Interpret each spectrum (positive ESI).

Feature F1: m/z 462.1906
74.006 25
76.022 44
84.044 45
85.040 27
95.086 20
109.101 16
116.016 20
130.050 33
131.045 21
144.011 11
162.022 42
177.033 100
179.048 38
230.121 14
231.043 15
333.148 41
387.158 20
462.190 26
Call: C19H32N3O8S+; most likely C19H31N3O8S as [M+H]+. No structure assigned. Likely class: Carboxylic acids and derivatives. Eluted at 154 s.
Possible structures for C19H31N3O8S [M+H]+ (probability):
- CCCCCC1OC(=O)CC1SCC(NC(=O)CCC(N)C(=O)O)C(=O)NCC(=O)O (in silico) 0.08
- CCCCC=CC(CC(=O)O)SCC(NC(=O)CCC(N)C(=O)O)C(=O)NCC(=O)O (in silico) 0.03
- other 0.89
Peak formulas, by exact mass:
- m/z 462.190 C19H32N3O8S+ precursor
- m/z 387.158 C17H27N2O6S+ (loss of C2H5NO2)
- m/z 333.148 C14H25N2O5S+
- m/z 230.121 C11H20NO2S+
- m/z 162.022 C5H8NO3S+
- m/z 144.011 C5H6NO2S+
- m/z 131.045 C4H7N2O3+
- m/z 130.050 C5H8NO3+
- m/z 116.016 C4H6NOS+
- m/z 109.101 C8H13+
- m/z 95.086 C7H11+
- m/z 85.040 C3H5N2O+
- m/z 84.044 C4H6NO+
- m/z 76.022 C2H6NS+
- m/z 74.006 C2H4NS+

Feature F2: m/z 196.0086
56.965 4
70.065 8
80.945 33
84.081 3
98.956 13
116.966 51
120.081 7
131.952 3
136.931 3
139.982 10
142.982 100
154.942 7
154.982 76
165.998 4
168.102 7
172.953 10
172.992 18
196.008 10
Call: Likely inorganic or metal-containing ion. Eluted at 137 s.

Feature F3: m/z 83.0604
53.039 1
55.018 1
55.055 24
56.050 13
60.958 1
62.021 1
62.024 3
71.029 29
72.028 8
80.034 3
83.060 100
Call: C4H7N2+; most likely C4H6N2 as [M+H]+. No structure assigned. Eluted at 140 s.

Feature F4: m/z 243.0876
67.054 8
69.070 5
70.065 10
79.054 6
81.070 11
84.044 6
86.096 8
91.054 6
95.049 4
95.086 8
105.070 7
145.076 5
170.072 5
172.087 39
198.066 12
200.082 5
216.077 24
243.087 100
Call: Likely lumichrome, Cc1cc2nc3[nH]c(=O)[nH]c(=O)c3nc2cc1C (C12H10N4O2, [M+H]+). Likely class: Pteridines and derivatives. Eluted at 156 s.
Possible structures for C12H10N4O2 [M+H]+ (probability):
- lumichrome, Cc1cc2nc3[nH]c(=O)[nH]c(=O)c3nc2cc1C 0.82
- other 0.18
Peak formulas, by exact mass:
- m/z 243.087 C12H11N4O2+ precursor
- m/z 216.077 C11H10N3O2+ (loss of HCN)
- m/z 200.082 C11H10N3O+ (loss of HNCO)
- m/z 198.066 C11H8N3O+ (loss of CH3NO)
- m/z 172.087 C10H10N3+ (loss of C2HNO2)
- m/z 170.072 C10H8N3+ (loss of C2H3NO2)
- m/z 145.076 C9H9N2+ (loss of C3H2N2O2)
- m/z 105.070 C8H9+
- m/z 95.049 C6H7O+
- m/z 91.054 C7H7+
- m/z 84.044 C4H6NO+
- m/z 79.054 C6H7+
- m/z 67.054 C5H7+

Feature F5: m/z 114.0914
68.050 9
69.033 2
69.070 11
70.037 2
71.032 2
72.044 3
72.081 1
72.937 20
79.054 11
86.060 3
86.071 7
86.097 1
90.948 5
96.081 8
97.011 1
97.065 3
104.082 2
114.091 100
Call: Tentatively Caprolactam, OC1=NCCCCC1 (C6H11NO, [M+H]+). Eluted at 134 s.
Possible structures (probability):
- Caprolactam, OC1=NCCCCC1 as [M+H]+ 0.68
- Aminocaproic acid, NCCCCCC(=O)O as [M+H-H2O]+ 0.04
- other 0.28
Peak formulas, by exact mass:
- m/z 114.091 C6H12NO+ precursor
- m/z 97.065 C6H9O+ (loss of NH3)
- m/z 96.081 C6H10N+ (loss of H2O)
- m/z 86.097 C5H12N+ (loss of CO)
- m/z 86.060 C4H8NO+ (loss of C2H4)
- m/z 79.054 C6H7+ (loss of H2O + NH3)
- m/z 72.081 C4H10N+ (loss of C2H2O)
- m/z 72.044 C3H6NO+ (loss of C3H6)
- m/z 69.070 C5H9+ (loss of CH3NO)
- m/z 69.033 C4H5O+ (loss of C2H7N)
- m/z 68.050 C4H6N+ (loss of C2H6O)

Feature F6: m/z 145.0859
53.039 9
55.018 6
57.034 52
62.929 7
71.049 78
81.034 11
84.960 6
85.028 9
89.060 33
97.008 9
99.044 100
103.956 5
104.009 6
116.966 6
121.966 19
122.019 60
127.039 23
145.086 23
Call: Ion formula C7H13O3+; adduct and structure open. Eluted at 135 s.
Possible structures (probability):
- 1-butyrylglycerol, CCCC(=O)OCC(O)CO as [M+H-H2O]+ 0.21
- 3-oxopropyl butanoate, CCCC(=O)OCCC=O as [M+H]+ 0.03
- other 0.76
Peak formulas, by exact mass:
- m/z 145.086 C7H13O3+ precursor
- m/z 99.044 C5H7O2+ (loss of C2H6O)
- m/z 89.060 C4H9O2+ (loss of C3H4O)
- m/z 85.028 C4H5O2+ (loss of C3H8O)
- m/z 81.034 C5H5O+ (loss of C2H8O2)
- m/z 71.049 C4H7O+ (loss of C3H6O2)
- m/z 57.034 C3H5O+ (loss of C4H8O2)
- m/z 55.018 C3H3O+ (loss of C4H10O2)
- m/z 53.039 C4H5+ (loss of C3H8O3)

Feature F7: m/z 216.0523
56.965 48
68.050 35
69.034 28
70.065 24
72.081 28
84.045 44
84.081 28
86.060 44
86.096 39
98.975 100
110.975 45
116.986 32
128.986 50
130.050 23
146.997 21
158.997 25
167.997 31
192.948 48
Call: Small ions: 86.060 C4H8NO+, 84.081 C5H10N+, 84.045 C4H6NO+, 72.081 C4H10N+, 70.065 C4H8N+, 69.034 C4H5O+, 68.050 C4H6N+. Often a marker: 84.081 (lysine or pipecolate immonium), 84.045 (glutamate or glutamine fragment), 70.065 (proline immonium); isomers are possible. Eluted at 136 s.

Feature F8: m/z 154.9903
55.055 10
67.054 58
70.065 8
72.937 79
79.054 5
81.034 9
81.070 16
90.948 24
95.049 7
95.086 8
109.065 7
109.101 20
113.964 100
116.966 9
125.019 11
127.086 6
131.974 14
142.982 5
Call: Reads as iron adduct ion (FeC4H7N2O+). Eluted at 138 s.

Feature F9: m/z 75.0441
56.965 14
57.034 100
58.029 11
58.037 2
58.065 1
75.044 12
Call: C3H7O2+; most likely C3H6O2 as [M+H]+. No structure assigned. Eluted at 137 s.
Possible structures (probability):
- propionate, CCC(=O)O as [M+H]+ 0.21
- Reuterin, O=CCCO as [M+H]+ 0.13
- Hydroxyacetone, CC(=O)CO as [M+H]+ 0.11
- Glycerol, OCC(O)CO as [M+H-H2O]+ 0.05
- other 0.50
Peak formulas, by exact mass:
- m/z 75.044 C3H7O2+ precursor
- m/z 57.034 C3H5O+ (loss of H2O)

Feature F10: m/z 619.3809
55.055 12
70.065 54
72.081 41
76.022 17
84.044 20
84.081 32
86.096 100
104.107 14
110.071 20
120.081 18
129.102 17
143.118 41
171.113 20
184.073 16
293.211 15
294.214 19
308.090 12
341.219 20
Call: C31H51N6O7+; most likely C31H50N6O7 as [M+H]+. No structure assigned. Likely class: Polypeptides. Eluted at 159 s.
Peak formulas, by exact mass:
- m/z 341.219 C16H29N4O4+
- m/z 308.090 C16H12N4O3+•
- m/z 294.214 C11H28N5O4+
- m/z 293.211 C18H29O3+
- m/z 184.073 C9H12O4+•
- m/z 171.113 C8H15N2O2+
- m/z 143.118 C7H15N2O+
- m/z 129.102 C6H13N2O+
- m/z 120.081 C8H10N+
- m/z 110.071 C5H8N3+
- m/z 104.107 C5H14NO+
- m/z 86.096 C5H12N+
- m/z 84.081 C5H10N+
- m/z 84.044 C4H6NO+
- m/z 72.081 C4H10N+
- m/z 70.065 C4H8N+
- m/z 55.055 C4H7+

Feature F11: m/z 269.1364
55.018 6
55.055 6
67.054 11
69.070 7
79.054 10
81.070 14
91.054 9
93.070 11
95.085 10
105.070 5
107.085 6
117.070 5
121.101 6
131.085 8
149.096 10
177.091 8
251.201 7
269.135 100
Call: Small ions: 149.096 C10H13O+, 131.085 C10H11+, 121.101 C9H13+, 117.070 C9H9+, 107.085 C8H11+, 105.070 C8H9+, 95.085 C7H11+, 93.070 C7H9+, 91.054 C7H7+, 81.070 C6H9+, 79.054 C6H7+, 69.070 C5H9+, 67.054 C5H7+, 55.055 C4H7+, 55.018 C3H3O+. Often a marker: 91.054 (benzyl or tropylium); isomers are possible. Eluted at 158 s.

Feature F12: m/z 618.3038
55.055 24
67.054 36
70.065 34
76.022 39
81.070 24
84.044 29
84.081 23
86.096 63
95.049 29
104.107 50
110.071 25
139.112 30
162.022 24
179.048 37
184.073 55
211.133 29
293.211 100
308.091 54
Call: Small ions: 139.112 C9H15O+, 110.071 C5H8N3+, 104.107 C5H14NO+, 95.049 C6H7O+, 86.096 C5H12N+, 84.081 C5H10N+, 84.044 C4H6NO+, 81.070 C6H9+, 70.065 C4H8N+, 67.054 C5H7+, 55.055 C4H7+. Often a marker: 110.071 (histidine immonium), 104.107 (choline), 84.081 (lysine or pipecolate immonium); isomers are possible. Eluted at 159 s.

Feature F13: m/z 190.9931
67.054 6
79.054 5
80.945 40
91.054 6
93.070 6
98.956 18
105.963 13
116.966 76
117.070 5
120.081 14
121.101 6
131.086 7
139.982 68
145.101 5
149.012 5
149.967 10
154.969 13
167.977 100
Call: Likely inorganic or metal-containing ion. Eluted at 135 s.

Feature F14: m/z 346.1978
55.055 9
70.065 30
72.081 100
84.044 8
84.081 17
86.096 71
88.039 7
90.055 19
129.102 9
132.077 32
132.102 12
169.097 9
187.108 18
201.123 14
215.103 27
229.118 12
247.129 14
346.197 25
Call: Ion formula probably C15H28N3O6+. Eluted at 148 s.
Peak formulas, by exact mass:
- m/z 346.197 C15H28N3O6+ precursor
- m/z 247.129 C10H19N2O5+ (loss of C5H9NO)
- m/z 229.118 C10H17N2O4+
- m/z 215.103 C9H15N2O4+
- m/z 201.123 C9H17N2O3+
- m/z 187.108 C8H15N2O3+
- m/z 169.097 C8H13N2O2+
- m/z 132.102 C6H14NO2+
- m/z 132.077 C4H10N3O2+
- m/z 129.102 C6H13N2O+
- m/z 90.055 C3H8NO2+
- m/z 88.039 C3H6NO2+
- m/z 86.096 C5H12N+
- m/z 84.081 C5H10N+
- m/z 84.044 C4H6NO+
- m/z 72.081 C4H10N+
- m/z 70.065 C4H8N+
- m/z 55.055 C4H7+

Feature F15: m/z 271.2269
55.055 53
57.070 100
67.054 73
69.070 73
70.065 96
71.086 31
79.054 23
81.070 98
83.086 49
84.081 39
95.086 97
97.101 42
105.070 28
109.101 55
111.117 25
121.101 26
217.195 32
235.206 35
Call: Losses from the precursor: 2 H2O to 235.206, 3 H2O to 217.195. Small ions: 111.117 C8H15+, 109.101 C8H13+, 97.101 C7H13+, 95.086 C7H11+, 83.086 C6H11+, 81.070 C6H9+, 71.086 C5H11+, 70.065 C4H8N+, 69.070 C5H9+, 67.054 C5H7+, 57.070 C4H9+, 55.055 C4H7+. Often a marker: 70.065 (proline immonium); isomers are possible. Eluted at 135 s.

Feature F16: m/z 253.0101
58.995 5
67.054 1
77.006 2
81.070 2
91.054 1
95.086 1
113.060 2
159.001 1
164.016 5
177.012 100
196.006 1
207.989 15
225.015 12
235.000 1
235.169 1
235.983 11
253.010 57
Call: Tentatively Oc1ccc2nc(C3=NC(O)CS3)sc2c1 (C10H8N2O2S2, [M+H]+). Likely class: Benzothiazoles. Eluted at 155 s.
Possible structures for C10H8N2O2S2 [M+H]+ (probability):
- Oc1ccc2nc(C3=NC(O)CS3)sc2c1 0.63
- Oc1cccc2sc(C3=NC(O)CS3)nc12 (in silico) 0.03
- other 0.34
Peak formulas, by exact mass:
- m/z 253.010 C10H9N2O2S2+ precursor
- m/z 235.983 C10H6NO2S2+ (loss of NH3)
- m/z 225.015 C9H9N2OS2+ (loss of CO)
- m/z 207.989 C9H6NOS2+ (loss of CH3NO)
- m/z 177.012 C8H5N2OS+ (loss of C2H4OS)
- m/z 164.016 C8H6NOS+ (loss of C2H3NOS)
- m/z 58.995 C2H3S+

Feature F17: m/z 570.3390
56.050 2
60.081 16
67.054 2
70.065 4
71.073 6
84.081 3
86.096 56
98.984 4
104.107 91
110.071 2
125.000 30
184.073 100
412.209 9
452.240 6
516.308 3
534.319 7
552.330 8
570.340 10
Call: A weak lead: LPC 18:1;O3, C26H52NO10P, [M+H]+. A better scan would help confirm this. Eluted at 157 s.
Peak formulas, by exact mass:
- m/z 570.340 C26H53NO10P+ precursor
- m/z 552.330 C26H51NO9P+ (loss of H2O)
- m/z 534.319 C26H49NO8P+ (loss of 2 H2O)
- m/z 452.240 C20H39NO8P+
- m/z 412.209 C17H35NO8P+
- m/z 184.073 C5H15NO4P+
- m/z 125.000 C2H6O4P+
- m/z 104.107 C5H14NO+
- m/z 86.096 C5H12N+
- m/z 60.081 C3H10N+

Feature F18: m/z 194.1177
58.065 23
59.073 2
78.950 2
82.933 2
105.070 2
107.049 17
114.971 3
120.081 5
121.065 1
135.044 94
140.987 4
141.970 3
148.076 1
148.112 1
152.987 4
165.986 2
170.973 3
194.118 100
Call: Tentatively (4-carboxyphenyl)methyl-trimethylazanium, C[N+](C)(C)Cc1ccc(C(=O)O)cc1 (C11H16NO2, [M]+). Eluted at 133 s.
Possible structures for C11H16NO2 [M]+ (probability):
- (4-carboxyphenyl)methyl-trimethylazanium, C[N+](C)(C)Cc1ccc(C(=O)O)cc1 0.56
- (3-carboxyphenyl)methyl-trimethylazanium, C[N+](C)(C)Cc1cccc(C(=O)O)c1 0.06
- other 0.38
Peak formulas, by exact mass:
- m/z 194.118 C11H16NO2+ precursor
- m/z 135.044 C8H7O2+ (loss of C3H9N)
- m/z 120.081 C8H10N+ (loss of C3H6O2)
- m/z 107.049 C7H7O+ (loss of C4H9NO)
- m/z 58.065 C3H8N+

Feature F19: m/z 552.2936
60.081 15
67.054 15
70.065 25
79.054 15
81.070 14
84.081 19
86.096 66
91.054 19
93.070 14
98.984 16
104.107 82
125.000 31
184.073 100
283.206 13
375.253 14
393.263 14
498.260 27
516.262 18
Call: A weak lead: PS 19:1, C25H46NO10P, [M+H]+. This spectrum alone may not be enough to confirm it. Eluted at 160 s.
Peak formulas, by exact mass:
- m/z 498.260 C25H41NO7P+ (loss of 3 H2O)
- m/z 393.263 C23H37O5+
- m/z 375.253 C23H35O4+
- m/z 283.206 C20H27O+
- m/z 184.073 C5H15NO4P+
- m/z 125.000 C2H6O4P+
- m/z 104.107 C5H14NO+
- m/z 98.984 H4O4P+
- m/z 93.070 C7H9+
- m/z 91.054 C7H7+
- m/z 86.096 C5H12N+
- m/z 84.081 C5H10N+
- m/z 81.070 C6H9+
- m/z 79.054 C6H7+
- m/z 70.065 C4H8N+
- m/z 67.054 C5H7+
- m/z 60.081 C3H10N+

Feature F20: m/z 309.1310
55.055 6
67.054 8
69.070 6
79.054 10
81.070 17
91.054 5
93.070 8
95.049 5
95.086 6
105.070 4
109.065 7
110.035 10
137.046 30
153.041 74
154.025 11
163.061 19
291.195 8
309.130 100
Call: Ion formula C14H22NaO6+; adduct and structure open. Another ion of the same compound would help confirm this. Eluted at 156 s.

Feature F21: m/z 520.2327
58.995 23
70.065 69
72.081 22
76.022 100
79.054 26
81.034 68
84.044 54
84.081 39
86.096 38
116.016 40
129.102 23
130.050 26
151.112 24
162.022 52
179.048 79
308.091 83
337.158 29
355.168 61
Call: Ion formula probably C22H38N3O9S+. Eluted at 152 s.
Possible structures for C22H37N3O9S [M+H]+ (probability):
- CCCCCC(O)C(O)C=CC(CC=O)SCC(NC(=O)CCC(N)C(=O)O)C(=O)NCC(=O)O (in silico) 0.08
- CCCCCC(O)C=CC(O)C(CC=O)SCC(NC(=O)CCC(N)C(=O)O)C(=O)NCC(=O)O (in silico) 0.03
- other 0.89
Peak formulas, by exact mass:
- m/z 355.168 C17H27N2O4S+
- m/z 337.158 C17H25N2O3S+
- m/z 308.091 C10H18N3O6S+
- m/z 162.022 C5H8NO3S+
- m/z 151.112 C10H15O+
- m/z 130.050 C5H8NO3+
- m/z 129.102 C6H13N2O+
- m/z 116.016 C4H6NOS+
- m/z 86.096 C5H12N+
- m/z 84.081 C5H10N+
- m/z 84.044 C4H6NO+
- m/z 81.034 C5H5O+
- m/z 79.054 C6H7+
- m/z 76.022 C2H6NS+
- m/z 72.081 C4H10N+
- m/z 70.065 C4H8N+
- m/z 58.995 C2H3S+

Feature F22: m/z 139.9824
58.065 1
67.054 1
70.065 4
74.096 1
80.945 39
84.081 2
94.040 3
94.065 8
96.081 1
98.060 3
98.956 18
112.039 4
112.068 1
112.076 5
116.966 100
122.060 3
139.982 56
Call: Likely inorganic or metal-containing ion. Eluted at 146 s.

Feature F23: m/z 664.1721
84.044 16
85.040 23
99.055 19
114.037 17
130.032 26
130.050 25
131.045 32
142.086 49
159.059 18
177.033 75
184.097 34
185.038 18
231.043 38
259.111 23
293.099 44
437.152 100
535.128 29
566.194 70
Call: Losses from the precursor: H3PO4 to 566.194, C5H7NO3 to 535.128. Small ions: 142.086 C7H12NO2+, 130.050 C5H8NO3+, 99.055 C4H7N2O+, 85.040 C3H5N2O+, 84.044 C4H6NO+. Often a marker: 84.044 (glutamate or glutamine fragment); isomers are possible. Eluted at 137 s.

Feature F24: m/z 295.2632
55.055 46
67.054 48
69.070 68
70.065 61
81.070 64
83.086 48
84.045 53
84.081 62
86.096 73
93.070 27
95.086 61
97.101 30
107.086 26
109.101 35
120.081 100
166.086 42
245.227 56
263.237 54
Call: Losses from the precursor: CH4O to 263.237. Small ions: 109.101 C8H13+, 107.086 C8H11+, 97.101 C7H13+, 95.086 C7H11+, 93.070 C7H9+, 86.096 C5H12N+, 84.081 C5H10N+, 84.045 C4H6NO+, 83.086 C6H11+, 81.070 C6H9+, 70.065 C4H8N+, 69.070 C5H9+, 67.054 C5H7+, 55.055 C4H7+. Often a marker: 86.096 (leucine or isoleucine immonium), 84.081 (lysine or pipecolate immonium), 84.045 (glutamate or glutamine fragment); isomers are possible. Eluted at 138 s.

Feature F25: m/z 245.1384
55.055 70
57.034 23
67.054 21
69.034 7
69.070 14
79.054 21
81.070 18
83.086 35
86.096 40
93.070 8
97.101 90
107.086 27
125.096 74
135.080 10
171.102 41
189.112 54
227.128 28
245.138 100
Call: Losses from the precursor: H2O to 227.128, C6H10O5 to 83.086. Small ions: 171.102 C9H15O3+, 125.096 C8H13O+, 107.086 C8H11+, 97.101 C7H13+, 93.070 C7H9+, 86.096 C5H12N+, 83.086 C6H11+, 81.070 C6H9+, 79.054 C6H7+, 69.070 C5H9+, 69.034 C4H5O+, 67.054 C5H7+, 57.034 C3H5O+, 55.055 C4H7+. Often a marker: 86.096 (leucine or isoleucine immonium); isomers are possible. Eluted at 154 s.

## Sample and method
Organism or sample type: Mus musculus
MS platform: Q Exactive
Preparation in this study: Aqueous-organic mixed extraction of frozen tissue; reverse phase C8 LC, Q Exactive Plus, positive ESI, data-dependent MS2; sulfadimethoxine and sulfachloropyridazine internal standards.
Treatment: uninfected control
Health: healthy
Setting: 2.5 cm from anus
Time: 89 days post infection
Material: large intestine tissue
Method: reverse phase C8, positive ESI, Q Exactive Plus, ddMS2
Data set: Mice GIMap Large-Intestine Positive
Repository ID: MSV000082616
